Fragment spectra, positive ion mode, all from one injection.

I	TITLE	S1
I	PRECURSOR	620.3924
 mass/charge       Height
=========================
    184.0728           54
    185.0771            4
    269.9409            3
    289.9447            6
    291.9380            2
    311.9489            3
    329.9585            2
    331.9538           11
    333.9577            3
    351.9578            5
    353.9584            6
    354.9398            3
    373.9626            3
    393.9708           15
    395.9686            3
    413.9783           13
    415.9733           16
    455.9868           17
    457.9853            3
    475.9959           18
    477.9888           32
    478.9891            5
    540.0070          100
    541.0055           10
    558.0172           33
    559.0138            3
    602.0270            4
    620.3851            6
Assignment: Tentative composition C31H59NO9P+. Some main peaks are unassigned, so the spectrum may be mixed. Retention time: 455 s.

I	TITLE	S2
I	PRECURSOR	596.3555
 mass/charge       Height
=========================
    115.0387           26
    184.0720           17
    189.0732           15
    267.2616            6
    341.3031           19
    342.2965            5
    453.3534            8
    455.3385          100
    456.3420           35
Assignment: Composition C28H55NO10P+; not identified further. A better scan would help confirm this. Retention time: 466 s.

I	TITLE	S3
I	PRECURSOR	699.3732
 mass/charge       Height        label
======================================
     99.0434            7    C5H7O2+
     99.1165            3
    184.0720           13  C9H12O4+•
    267.2683            6   C18H35O+
    341.2964            3
    395.3135            6  C24H43O4+
    439.3430          100  C26H47O5+
    440.3474           28
    441.3499            5
    463.3422           28  C28H47O5+
    464.3450            7
    505.3919            3
Assignment: A weak lead: PI 23:1;O, C32H59O14P, [M+H]+. Retention time: 466 s.

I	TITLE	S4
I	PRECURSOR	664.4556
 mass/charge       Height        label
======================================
    184.0721          100 C5H15NO4P+
    185.0750            5
    341.3036            4
    358.1723            6
    359.1680           16
    360.1646            4
    361.1609            6 C13H30O9P+
    622.0300           12
    664.4509           12 C34H67NO9P+ precursor
Assignment: Tentative composition C34H67NO9P+. Retention time: 511 s.

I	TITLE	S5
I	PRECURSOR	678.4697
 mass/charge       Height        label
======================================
    184.0735          100 C5H15NO4P+
    185.0781            9
    678.4634           13 C35H69NO9P+ precursor
Assignment: Probably PC 27:1;O, C35H68NO9P, as [M+H]+. Retention time: 522 s.

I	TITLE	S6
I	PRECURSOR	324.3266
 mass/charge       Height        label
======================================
     72.0454            4
    306.3154           17 C21H40N+ (loss of H2O)
    307.3215            5
    324.3269          100 C21H42NO+ precursor
Assignment: Likely formula C21H41NO ([M+H]+, ion C21H42NO+). Retention time: 576 s.

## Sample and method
Source given for the study: food metagenome
Instrument: maXis
Study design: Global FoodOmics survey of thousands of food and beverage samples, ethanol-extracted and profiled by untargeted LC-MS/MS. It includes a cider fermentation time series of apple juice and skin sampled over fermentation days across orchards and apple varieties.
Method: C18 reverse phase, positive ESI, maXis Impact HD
Extract: ethanol-water
Material: food
Project: GFOP - Food - Plate1-26;28
Tags: Food, Global FoodOmics, GFOP, Beverage
MassIVE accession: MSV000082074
